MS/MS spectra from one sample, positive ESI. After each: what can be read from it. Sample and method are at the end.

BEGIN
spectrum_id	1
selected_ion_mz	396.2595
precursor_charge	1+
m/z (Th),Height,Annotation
129.0913,1.00,C7H13O2+
74.0971,0.70,
83.0861,0.46,C6H11+
69.0704,0.19,C5H9+
111.0804,0.15,C7H11O+
59.0498,0.13,C3H7O+
103.0392,0.12,C4H7O3+
219.8579,0.10,
57.0706,0.08,C4H9+
81.0702,0.08,C6H9+
END
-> Ion formula probably C18H38NO8+. Confidence 0.65. tR 390 s.

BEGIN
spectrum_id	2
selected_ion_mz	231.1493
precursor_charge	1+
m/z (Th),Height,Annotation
231.1506,1.00,C14H19N2O+ (precursor)
185.1328,0.16,
189.1020,0.12,C11H13N2O+ (loss of C3H6)
171.1164,0.11,C13H15+ (loss of CH4N2O)
157.1009,0.09,C12H13+ (loss of C2H6N2O)
143.0856,0.08,C11H11+ (loss of C3H8N2O)
145.1007,0.07,C11H13+ (loss of C3H6N2O)
219.1584,0.07,
69.0703,0.07,C5H9+
185.0957,0.06,C13H13O+ (loss of CH6N2)
END
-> The ion is C14H19N2O+. Confidence 0.94. tR 392 s.

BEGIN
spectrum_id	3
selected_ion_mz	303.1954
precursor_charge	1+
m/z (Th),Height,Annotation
59.0498,1.00,C3H7O+
81.0704,0.27,C6H9+
303.1920,0.26,
145.1014,0.26,C11H13+
217.9456,0.25,
107.0857,0.24,C8H11+
159.1167,0.23,C12H15+
69.0705,0.23,C5H9+
125.0963,0.23,C8H13O+
119.0862,0.22,C9H11+
END
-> C19H27O3+; most likely C19H26O3 as [M+H]+. No structure assigned. Confidence 0.76. tR 396 s.

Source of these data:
Source given for the study: environmental samples
Mass spectrometer: Q Exactive HF
Preparation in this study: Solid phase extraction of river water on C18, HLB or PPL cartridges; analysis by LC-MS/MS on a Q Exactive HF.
Extract: HLB solid phase extraction
Material: river water dissolved organic matter
Project: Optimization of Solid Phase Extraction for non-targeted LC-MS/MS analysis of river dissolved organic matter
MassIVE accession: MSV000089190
